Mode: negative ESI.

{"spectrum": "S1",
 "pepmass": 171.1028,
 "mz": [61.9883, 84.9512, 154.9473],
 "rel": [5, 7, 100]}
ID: Ion formula probably C9H15O3-. Much of the strong signal is not assigned to this ion. The spectrum may be mixed. Retention time: 2.7 min. CE 30.

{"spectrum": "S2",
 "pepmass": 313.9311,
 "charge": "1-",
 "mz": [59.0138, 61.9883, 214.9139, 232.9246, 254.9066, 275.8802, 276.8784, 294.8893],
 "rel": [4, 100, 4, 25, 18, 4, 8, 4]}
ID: Likely inorganic or metal-containing ion. Retention time: 2.8 min. CE 30.

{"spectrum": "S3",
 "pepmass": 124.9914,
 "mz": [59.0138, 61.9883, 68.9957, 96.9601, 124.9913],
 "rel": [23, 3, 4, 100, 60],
 "ion": ["C2H3O2- loss of H2O2S", "", "", "HO4S- hydrogen sulfate", "C2H5O4S- precursor"]}
ID: Likely Ethyl sulfate, CCOS(=O)(=O)O (C2H6O4S, [M-H]-). Class: Organic sulfuric acids and derivatives. Retention time: 2.8 min. CE 30.
Structure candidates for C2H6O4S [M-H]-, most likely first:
  0.88 Ethyl sulfate, CCOS(=O)(=O)O
  0.12 not listed

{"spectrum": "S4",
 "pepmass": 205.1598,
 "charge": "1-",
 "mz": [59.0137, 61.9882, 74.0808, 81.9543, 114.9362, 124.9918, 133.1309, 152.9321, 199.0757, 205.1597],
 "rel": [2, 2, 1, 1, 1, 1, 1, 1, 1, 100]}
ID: Ion formula probably C14H21O-. A better scan would help confirm this. Retention time: 2.7 min. CE 30.

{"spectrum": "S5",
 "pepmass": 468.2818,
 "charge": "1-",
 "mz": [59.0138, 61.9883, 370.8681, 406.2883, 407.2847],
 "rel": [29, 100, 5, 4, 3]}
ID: Formula candidates: C21H42NO10- 0.82. Low-mass fragments fit 59.0138 C2H3O2-. Retention time: 2.7 min. CE 30.

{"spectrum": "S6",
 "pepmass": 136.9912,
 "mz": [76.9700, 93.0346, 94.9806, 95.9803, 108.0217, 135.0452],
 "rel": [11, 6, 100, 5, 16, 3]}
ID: Likely inorganic or metal-containing ion. Retention time: 2.8 min. CE 30.

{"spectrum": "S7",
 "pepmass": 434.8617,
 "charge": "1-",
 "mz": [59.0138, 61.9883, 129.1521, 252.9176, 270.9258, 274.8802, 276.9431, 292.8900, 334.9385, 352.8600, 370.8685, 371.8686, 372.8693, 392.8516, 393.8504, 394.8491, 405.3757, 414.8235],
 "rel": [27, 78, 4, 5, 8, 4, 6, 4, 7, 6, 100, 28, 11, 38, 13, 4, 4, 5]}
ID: Likely inorganic or metal-containing ion. Retention time: 2.8 min. CE 30.

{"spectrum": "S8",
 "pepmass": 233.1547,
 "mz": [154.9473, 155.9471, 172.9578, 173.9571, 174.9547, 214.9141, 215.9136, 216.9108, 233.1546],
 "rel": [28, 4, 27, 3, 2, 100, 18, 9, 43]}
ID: Likely inorganic or metal-containing ion. The spectrum may be mixed. Retention time: 2.7 min. CE 30.

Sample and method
Organism or sample type: Homo sapiens
Acquired on: Thermo Q Exactive Orbitrap
Treatment: placebo
Clinical group: treatment-resistant depression
Material: blood serum
Run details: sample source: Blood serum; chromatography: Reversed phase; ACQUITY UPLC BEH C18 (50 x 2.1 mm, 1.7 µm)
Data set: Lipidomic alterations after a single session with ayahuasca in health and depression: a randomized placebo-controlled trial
